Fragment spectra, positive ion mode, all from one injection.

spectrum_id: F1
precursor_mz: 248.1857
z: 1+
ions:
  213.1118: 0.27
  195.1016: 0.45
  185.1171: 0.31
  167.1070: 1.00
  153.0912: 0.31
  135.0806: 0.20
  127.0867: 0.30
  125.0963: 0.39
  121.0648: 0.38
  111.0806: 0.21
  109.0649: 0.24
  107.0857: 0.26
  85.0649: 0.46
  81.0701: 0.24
C12H26NO4+; most likely C12H22O4 as [M+NH4]+. No structure assigned. It comes off at 1.2 min.
Peaks: 81.0701: C6H9+; 85.0649: C5H9O+; 107.0857: C8H11+; 109.0649: C7H9O+; 111.0806: C7H11O+; 121.0648: C8H9O+; 153.0912: C9H13O2+; 167.1070: C10H15O2+; 185.1171: C10H17O3+

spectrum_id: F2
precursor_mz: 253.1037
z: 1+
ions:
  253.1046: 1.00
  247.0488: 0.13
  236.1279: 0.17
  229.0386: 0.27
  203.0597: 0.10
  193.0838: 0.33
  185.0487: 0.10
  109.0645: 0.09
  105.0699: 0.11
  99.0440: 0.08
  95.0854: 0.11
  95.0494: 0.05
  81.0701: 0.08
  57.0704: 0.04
C11H18NaO5+; most likely C11H18O5 as [M+Na]+. No structure assigned. This scan alone may not settle the call. It comes off at 1.2 min.
Peaks: 57.0704: C4H9+; 81.0701: C6H9+; 95.0494: C6H7O+; 95.0854: C7H11+; 99.0440: C5H7O2+; 105.0699: C8H9+; 109.0645: C7H9O+; 193.0838: C9H14NaO3+; 253.1046: precursor

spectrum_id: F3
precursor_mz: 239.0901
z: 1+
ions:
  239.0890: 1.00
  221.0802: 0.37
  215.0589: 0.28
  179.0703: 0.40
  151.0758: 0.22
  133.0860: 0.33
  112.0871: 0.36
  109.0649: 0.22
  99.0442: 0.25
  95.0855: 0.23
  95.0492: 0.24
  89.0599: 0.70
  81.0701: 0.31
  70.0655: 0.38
Neutral losses: H2O to 221.0802, C2H4O2 to 179.0703. By mass alone: 95.0855 C7H11+, 89.0599 C4H9O2+, 81.0701 C6H9+, 70.0655 C4H8N+. Often a marker: 89.0599 (polyethylene glycol unit), 70.0655 (proline immonium); isomers are possible. No confident formula. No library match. It comes off at 1.2 min.

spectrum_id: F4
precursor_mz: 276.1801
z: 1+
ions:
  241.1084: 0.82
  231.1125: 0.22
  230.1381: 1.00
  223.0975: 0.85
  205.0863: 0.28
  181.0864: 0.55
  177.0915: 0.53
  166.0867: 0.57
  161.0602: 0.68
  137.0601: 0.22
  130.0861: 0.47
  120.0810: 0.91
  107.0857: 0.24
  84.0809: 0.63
Tentatively the lipid CAR 6:0;O (C13H25NO5, [M+H]+). This scan alone may not settle the call. It comes off at 1.2 min.
Peaks: 84.0809: C5H10N+; 107.0857: C8H11+; 120.0810: C8H10N+; 130.0861: C6H12NO2+; 137.0601: C8H9O2+; 177.0915: C11H13O2+; 181.0864: C10H13O3+; 230.1381: C11H20NO4+

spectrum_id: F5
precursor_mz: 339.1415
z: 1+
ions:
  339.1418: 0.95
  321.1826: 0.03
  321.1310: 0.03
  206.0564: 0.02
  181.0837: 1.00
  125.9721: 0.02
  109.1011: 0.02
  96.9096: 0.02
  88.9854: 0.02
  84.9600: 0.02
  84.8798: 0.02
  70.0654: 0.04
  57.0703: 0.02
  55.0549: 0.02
Ion formula probably C15H24NaO7+. Another ion of the same compound would help confirm this. It comes off at 1.2 min.
Peaks: 181.0837: C8H14NaO3+; 339.1418: precursor

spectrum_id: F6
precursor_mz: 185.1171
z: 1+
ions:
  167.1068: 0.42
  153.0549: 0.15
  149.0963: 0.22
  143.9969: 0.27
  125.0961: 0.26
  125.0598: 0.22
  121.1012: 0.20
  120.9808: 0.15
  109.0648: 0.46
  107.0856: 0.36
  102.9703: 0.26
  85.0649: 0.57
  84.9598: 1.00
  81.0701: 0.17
C10H17O3+; most likely C10H16O3 as [M+H]+. No structure assigned. It comes off at 1.3 min.
Peaks: 81.0701: C6H9+; 85.0649: C5H9O+; 107.0856: C8H11+; 109.0648: C7H9O+; 125.0598: C7H9O2+; 149.0963: C10H13O+; 167.1068: C10H15O2+

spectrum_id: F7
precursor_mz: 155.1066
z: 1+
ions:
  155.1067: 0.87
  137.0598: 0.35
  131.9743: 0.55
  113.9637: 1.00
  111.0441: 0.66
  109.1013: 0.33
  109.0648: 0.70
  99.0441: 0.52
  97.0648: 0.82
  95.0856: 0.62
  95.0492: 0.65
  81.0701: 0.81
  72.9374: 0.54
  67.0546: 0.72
C9H15O2+; most likely C9H14O2 as [M+H]+. No structure assigned. It comes off at 1.3 min.
Peaks: 67.0546: C5H7+; 81.0701: C6H9+; 95.0492: C6H7O+; 95.0856: C7H11+; 97.0648: C6H9O+; 99.0441: C5H7O2+; 109.0648: C7H9O+; 109.1013: C8H13+; 111.0441: C6H7O2+; 155.1067: precursor

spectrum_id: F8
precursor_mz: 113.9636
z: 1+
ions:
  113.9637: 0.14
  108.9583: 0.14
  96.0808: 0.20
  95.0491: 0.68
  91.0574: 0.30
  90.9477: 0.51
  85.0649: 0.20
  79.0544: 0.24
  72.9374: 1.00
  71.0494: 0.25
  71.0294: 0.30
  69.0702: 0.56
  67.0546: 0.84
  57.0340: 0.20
Reads as iron adduct ion (FeC2H4NO+). It comes off at 1.3 min.

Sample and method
Sample origin: Homo sapiens
Instrument: Q Exactive
Clinical group: healthy
Method: C18 positive ESI, Q Exactive
Material: anal region
Extract: ethanol-water (9:1)
Dataset: Amerindians UrbanizationGradient
